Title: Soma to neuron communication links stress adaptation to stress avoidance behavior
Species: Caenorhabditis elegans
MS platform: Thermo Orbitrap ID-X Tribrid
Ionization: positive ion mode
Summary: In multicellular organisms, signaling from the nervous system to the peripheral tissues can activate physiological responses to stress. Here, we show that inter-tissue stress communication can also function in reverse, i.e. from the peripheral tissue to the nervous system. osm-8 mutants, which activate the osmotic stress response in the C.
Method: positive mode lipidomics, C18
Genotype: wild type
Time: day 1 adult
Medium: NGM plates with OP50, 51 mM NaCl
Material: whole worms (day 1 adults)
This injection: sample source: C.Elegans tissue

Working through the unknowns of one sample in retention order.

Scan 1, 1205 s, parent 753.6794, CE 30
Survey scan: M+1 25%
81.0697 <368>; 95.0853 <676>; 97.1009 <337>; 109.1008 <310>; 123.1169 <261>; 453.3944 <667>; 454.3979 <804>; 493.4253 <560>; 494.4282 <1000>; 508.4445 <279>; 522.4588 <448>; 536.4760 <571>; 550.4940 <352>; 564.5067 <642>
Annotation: The ion is C46H90NO6+. What was isolated is the M+1 isotope of that ion.

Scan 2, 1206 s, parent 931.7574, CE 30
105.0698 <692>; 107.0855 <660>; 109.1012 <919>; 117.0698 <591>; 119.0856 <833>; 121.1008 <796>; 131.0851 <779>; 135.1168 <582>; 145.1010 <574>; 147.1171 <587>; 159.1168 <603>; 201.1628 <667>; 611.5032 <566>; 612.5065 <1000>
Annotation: The ion is C60H100NO6+. Class: Glycerolipids. What was isolated is the M+1 isotope of that ion. Estimated probability 0.98.

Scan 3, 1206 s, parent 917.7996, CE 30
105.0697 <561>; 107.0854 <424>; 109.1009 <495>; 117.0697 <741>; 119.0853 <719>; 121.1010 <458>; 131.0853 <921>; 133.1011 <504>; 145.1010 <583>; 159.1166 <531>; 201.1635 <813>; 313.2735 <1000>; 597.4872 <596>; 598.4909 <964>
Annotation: Best ion formula, uncertain: C57H106NO7+. The spectrum may be mixed.

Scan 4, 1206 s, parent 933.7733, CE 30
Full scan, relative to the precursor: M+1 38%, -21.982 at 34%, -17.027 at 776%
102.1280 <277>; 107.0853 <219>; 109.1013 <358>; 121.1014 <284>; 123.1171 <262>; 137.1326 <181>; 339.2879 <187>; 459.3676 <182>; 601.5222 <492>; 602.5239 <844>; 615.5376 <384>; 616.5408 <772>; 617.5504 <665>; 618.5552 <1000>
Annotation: Best ion formula, uncertain: C60H102NO6+. What was isolated is the M+1 isotope of that ion. Estimated probability 0.77.

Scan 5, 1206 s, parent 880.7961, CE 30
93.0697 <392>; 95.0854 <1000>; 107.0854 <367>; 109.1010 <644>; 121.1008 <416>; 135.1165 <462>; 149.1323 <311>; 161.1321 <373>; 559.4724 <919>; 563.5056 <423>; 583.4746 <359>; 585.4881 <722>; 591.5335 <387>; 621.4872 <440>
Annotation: Low-mass fragments fit 161.1321 C12H17+, 149.1323 C11H17+, 135.1165 C10H15+, 121.1008 C9H13+, 109.1010 C8H13+, 107.0854 C8H11+, 95.0854 C7H11+, 93.0697 C7H9+. The spectrum may be mixed.

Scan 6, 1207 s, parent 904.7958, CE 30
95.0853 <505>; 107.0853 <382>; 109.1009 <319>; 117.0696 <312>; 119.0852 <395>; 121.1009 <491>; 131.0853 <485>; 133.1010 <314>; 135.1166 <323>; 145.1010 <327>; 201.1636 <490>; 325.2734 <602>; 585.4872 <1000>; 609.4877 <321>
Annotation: The ion is C56H106NO7+. Class: Glycerolipids. This scan alone may not settle the call. Estimated probability 0.94. The spectrum may be mixed.
Assigned peaks: 325.2734 C20H37O3+ | 201.1636 C15H21+ | 145.1010 C11H13+ | 135.1166 C10H15+ | 133.1010 C10H13+ | 131.0853 C10H11+ | 121.1009 C9H13+ | 119.0852 C9H11+ | 117.0696 C9H9+ | 109.1009 C8H13+ | 107.0853 C8H11+ | 95.0853 C7H11+

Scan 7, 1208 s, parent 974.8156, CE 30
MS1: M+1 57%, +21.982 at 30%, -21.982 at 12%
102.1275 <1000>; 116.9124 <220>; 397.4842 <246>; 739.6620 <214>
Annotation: Best ion formula, uncertain: C63H108NO6+. Class: Glycerolipids. This scan alone may not settle the call. Estimated probability 0.86.
Assigned peaks: 739.6620 C52H85NO+•

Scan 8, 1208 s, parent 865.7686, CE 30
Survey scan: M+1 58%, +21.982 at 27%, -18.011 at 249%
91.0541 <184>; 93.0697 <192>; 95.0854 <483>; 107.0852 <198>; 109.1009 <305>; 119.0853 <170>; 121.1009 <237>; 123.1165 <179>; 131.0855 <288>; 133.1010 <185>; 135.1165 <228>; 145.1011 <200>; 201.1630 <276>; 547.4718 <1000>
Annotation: Best ion formula, uncertain: C53H102NO7+.

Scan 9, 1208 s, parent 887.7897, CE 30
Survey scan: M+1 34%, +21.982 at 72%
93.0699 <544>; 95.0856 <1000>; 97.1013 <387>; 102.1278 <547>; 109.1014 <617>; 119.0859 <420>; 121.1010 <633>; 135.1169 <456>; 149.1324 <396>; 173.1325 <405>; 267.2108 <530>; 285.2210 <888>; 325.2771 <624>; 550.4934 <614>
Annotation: The ion is C56H104NO6+. What was isolated is the M+1 isotope of that ion. Estimated probability 0.95.

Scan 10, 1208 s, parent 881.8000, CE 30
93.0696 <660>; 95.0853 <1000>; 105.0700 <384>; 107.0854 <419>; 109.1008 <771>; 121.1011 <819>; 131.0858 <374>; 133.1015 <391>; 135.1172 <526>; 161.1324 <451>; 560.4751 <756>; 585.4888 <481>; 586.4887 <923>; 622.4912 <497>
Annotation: Low-mass fragments fit 161.1324 C12H17+, 131.0858 C10H11+, 121.1011 C9H13+, 109.1008 C8H13+, 107.0854 C8H11+, 105.0700 C8H9+, 95.0853 C7H11+, 93.0696 C7H9+. The spectrum may be mixed.

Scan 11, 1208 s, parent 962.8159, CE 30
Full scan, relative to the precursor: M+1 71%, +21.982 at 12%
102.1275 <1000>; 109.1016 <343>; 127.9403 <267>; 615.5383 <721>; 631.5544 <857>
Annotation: Best ion formula, uncertain: C62H108NO6+.

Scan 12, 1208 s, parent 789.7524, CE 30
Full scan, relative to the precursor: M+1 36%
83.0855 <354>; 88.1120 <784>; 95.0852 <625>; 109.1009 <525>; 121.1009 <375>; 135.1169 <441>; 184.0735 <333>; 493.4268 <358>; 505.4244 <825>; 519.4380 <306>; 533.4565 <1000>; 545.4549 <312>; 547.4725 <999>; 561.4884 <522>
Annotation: Low-mass fragments fit 135.1169 C10H15+, 121.1009 C9H13+, 109.1009 C8H13+, 95.0852 C7H11+, 88.1120 C5H14N+, 83.0855 C6H11+.

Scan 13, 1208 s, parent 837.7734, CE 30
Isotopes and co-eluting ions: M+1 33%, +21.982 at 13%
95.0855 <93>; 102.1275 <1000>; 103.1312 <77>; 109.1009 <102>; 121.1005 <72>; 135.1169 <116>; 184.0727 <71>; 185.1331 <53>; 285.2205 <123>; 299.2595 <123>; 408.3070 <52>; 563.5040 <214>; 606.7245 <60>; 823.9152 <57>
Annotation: Best ion formula, uncertain: C52H102NO6+. What was isolated is the M+1 isotope of that ion. Estimated probability 0.84.

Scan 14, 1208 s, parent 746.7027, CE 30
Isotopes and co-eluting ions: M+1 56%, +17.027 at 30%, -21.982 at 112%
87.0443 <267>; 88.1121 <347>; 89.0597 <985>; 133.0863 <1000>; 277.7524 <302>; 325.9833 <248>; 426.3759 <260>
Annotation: Low-mass fragments fit 89.0597 C4H9O2+, 88.1121 C5H14N+, 87.0443 C4H7O2+. Often a marker: 89.0597 (polyethylene glycol unit); isomers are possible.

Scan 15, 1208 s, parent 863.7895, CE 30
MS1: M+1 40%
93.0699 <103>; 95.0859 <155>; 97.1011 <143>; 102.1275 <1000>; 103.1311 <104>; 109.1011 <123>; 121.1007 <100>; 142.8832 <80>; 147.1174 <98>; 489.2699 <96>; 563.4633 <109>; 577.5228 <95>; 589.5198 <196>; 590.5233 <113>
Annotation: Best ion formula, uncertain: C54H104NO6+. Class: Glycerolipids. What was isolated is the M+1 isotope of that ion. Estimated probability 0.81.

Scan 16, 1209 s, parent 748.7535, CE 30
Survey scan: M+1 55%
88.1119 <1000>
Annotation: Best ion formula, uncertain: C49H98NO3+. This scan alone may not settle the call. Estimated probability 0.71.
Assigned peaks: 88.1119 C5H14N+

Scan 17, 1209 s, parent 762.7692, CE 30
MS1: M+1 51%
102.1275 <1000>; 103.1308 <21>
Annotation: Best ion formula, uncertain: C50H100NO3+. This scan alone may not settle the call. Estimated probability 0.83.
Assigned peaks: 102.1275 C6H16N+

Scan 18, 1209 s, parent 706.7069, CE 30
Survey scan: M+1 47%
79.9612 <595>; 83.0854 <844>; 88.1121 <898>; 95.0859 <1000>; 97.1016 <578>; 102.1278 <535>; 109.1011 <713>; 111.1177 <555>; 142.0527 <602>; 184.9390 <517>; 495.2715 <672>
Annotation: Best ion formula, uncertain: C46H92NO3+. Another ion of the same compound would help confirm this. Estimated probability 0.77.
Assigned peaks: 109.1011 C8H13+ | 102.1278 C6H16N+ | 97.1016 C7H13+ | 95.0859 C7H11+ | 88.1121 C5H14N+ | 83.0854 C6H11+

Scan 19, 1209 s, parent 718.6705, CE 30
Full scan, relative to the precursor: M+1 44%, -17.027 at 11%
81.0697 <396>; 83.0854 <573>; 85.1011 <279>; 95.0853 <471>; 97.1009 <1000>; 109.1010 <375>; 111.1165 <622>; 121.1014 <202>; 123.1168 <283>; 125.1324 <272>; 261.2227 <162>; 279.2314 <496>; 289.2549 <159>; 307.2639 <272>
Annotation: Best ion formula, uncertain: C46H88NO4+.
Assigned peaks: 279.2314 C18H31O2+ | 125.1324 C9H17+ | 123.1168 C9H15+ | 121.1014 C9H13+ | 111.1165 C8H15+ | 109.1010 C8H13+ | 97.1009 C7H13+ | 95.0853 C7H11+ | 85.1011 C6H13+ | 83.0854 C6H11+ | 81.0697 C6H9+

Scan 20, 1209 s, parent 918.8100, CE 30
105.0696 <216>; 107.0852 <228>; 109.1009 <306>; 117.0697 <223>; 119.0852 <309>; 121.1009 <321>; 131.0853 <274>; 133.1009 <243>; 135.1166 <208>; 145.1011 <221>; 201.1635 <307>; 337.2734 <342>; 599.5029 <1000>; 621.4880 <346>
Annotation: Low-mass fragments fit 145.1011 C11H13+, 135.1166 C10H15+, 133.1009 C10H13+, 131.0853 C10H11+, 121.1009 C9H13+, 119.0852 C9H11+, 117.0697 C9H9+, 109.1009 C8H13+, 107.0852 C8H11+, 105.0696 C8H9+. The spectrum may be mixed.

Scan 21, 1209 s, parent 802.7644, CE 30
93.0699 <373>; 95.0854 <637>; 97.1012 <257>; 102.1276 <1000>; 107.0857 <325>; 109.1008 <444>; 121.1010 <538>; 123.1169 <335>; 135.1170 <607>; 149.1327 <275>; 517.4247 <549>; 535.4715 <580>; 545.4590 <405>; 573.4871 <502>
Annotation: Low-mass fragments fit 149.1327 C11H17+, 135.1170 C10H15+, 123.1169 C9H15+, 121.1010 C9H13+, 109.1008 C8H13+, 107.0857 C8H11+, 102.1276 C6H16N+, 97.1012 C7H13+, 95.0854 C7H11+, 93.0699 C7H9+. The spectrum may be mixed.

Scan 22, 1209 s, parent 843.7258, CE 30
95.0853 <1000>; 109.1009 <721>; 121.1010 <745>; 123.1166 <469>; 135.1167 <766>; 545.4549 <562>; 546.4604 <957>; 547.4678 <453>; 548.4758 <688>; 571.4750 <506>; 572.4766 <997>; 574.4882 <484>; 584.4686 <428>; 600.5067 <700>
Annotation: Best ion formula, uncertain: C53H96NO6+.

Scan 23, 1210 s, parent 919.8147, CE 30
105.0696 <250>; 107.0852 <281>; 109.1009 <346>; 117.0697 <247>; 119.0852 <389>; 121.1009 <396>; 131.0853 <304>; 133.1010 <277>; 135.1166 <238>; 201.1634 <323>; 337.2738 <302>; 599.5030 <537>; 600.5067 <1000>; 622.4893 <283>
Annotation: Low-mass fragments fit 135.1166 C10H15+, 133.1010 C10H13+, 131.0853 C10H11+, 121.1009 C9H13+, 119.0852 C9H11+, 117.0697 C9H9+, 109.1009 C8H13+, 107.0852 C8H11+, 105.0696 C8H9+. The spectrum may be mixed.

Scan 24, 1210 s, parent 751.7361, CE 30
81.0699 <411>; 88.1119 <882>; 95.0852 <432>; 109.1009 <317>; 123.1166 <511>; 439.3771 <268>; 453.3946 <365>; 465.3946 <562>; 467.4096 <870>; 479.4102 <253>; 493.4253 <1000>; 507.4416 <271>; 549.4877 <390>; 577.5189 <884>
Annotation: Best ion formula, uncertain: C48H96NO4+. What was isolated is the M+1 isotope of that ion. Estimated probability 0.73. The spectrum may be mixed.

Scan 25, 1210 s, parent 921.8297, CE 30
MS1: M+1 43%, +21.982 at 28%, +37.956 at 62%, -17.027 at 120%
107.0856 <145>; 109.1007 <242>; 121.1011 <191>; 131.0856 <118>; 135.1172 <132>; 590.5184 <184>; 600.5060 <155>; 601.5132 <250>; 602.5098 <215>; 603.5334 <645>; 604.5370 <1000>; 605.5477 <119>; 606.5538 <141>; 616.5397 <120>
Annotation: Low-mass fragments fit 131.0856 C10H11+, 121.1011 C9H13+, 109.1007 C8H13+, 107.0856 C8H11+.

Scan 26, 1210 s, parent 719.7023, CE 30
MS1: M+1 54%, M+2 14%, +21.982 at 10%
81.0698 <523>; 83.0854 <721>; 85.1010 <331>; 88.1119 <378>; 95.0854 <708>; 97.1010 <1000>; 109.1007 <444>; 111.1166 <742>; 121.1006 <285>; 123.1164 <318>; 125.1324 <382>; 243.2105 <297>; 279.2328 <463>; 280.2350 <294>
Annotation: Tentative formulas, best first: C46H91N2O3+ 0.30. Low-mass fragments fit 125.1324 C9H17+, 123.1164 C9H15+, 121.1006 C9H13+, 111.1166 C8H15+, 109.1007 C8H13+, 97.1010 C7H13+, 95.0854 C7H11+, 88.1119 C5H14N+, 85.1010 C6H13+, 83.0854 C6H11+, 81.0698 C6H9+.

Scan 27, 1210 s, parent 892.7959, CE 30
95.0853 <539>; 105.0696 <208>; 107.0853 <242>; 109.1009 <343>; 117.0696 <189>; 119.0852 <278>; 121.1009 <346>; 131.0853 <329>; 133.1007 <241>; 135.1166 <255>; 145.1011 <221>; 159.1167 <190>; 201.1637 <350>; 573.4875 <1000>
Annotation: Best ion formula, uncertain: C55H106NO7+. This scan alone may not settle the call. Estimated probability 0.73. The spectrum may be mixed.
Assigned peaks: 201.1637 C15H21+ | 159.1167 C12H15+ | 145.1011 C11H13+ | 135.1166 C10H15+ | 133.1007 C10H13+ | 131.0853 C10H11+ | 121.1009 C9H13+ | 119.0852 C9H11+ | 117.0696 C9H9+ | 109.1009 C8H13+ | 107.0853 C8H11+ | 105.0696 C8H9+ | 95.0853 C7H11+

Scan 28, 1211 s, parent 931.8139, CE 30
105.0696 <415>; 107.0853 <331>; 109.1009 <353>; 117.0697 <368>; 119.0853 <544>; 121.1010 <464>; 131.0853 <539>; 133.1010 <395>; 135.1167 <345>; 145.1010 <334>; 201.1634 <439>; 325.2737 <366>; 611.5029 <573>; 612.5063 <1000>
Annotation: Low-mass fragments fit 145.1010 C11H13+, 135.1167 C10H15+, 133.1010 C10H13+, 131.0853 C10H11+, 121.1010 C9H13+, 119.0853 C9H11+, 117.0697 C9H9+, 109.1009 C8H13+, 107.0853 C8H11+, 105.0696 C8H9+. The spectrum may be mixed.

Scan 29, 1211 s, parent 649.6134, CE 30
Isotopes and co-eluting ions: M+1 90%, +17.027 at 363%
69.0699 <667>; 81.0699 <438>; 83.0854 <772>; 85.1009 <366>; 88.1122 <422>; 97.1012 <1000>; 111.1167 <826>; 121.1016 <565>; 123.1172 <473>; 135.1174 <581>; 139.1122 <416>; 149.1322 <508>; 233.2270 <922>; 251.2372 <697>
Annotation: Best ion formula, uncertain: C42H81O4+. Estimated probability 0.57.
Assigned peaks: 251.2372 C17H31O+ | 233.2270 C17H29+ | 149.1322 C11H17+ | 139.1122 C9H15O+ | 135.1174 C10H15+ | 123.1172 C9H15+ | 121.1016 C9H13+ | 111.1167 C8H15+ | 97.1012 C7H13+ | 85.1009 C6H13+ | 83.0854 C6H11+ | 81.0699 C6H9+ | 69.0699 C5H9+
